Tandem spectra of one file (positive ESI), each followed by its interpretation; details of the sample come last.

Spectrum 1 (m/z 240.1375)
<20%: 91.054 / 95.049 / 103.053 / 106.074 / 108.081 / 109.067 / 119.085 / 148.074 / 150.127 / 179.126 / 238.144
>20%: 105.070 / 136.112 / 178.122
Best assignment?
Ion C16H18NO+, likely [M+H]+ of C16H17NO; structure open. tR 5.0 min.

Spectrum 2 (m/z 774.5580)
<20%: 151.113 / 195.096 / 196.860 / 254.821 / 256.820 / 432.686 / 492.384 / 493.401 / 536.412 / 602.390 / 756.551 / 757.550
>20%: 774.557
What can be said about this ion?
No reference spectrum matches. No confident formula. Mass differences fit H2O to 756.551. Low-mass fragments fit 151.113 C10H15O+. tR 5.3 min.

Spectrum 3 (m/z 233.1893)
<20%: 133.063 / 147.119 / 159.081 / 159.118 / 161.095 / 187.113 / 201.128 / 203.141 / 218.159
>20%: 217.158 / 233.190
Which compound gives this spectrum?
Ion C16H25O+, likely [M+H]+ of C16H24O; structure open. A better scan would help confirm this. tR 7.1 min.

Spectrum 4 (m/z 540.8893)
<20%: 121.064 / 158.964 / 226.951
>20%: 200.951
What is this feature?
Reads as inorganic or metal-containing ion. A better scan would help confirm this. tR 12.2 min.

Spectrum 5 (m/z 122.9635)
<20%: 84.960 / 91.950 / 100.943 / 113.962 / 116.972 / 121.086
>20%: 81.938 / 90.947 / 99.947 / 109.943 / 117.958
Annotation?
Reads as inorganic or metal-containing ion. tR 12.4 min.

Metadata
Source given for the study: fish gut microbiome
Acquired on: maXis
Material: gut microbiome culture with seaweed
Method: maXis LC-MS/MS
Study: Seaweed Digestion Cultures
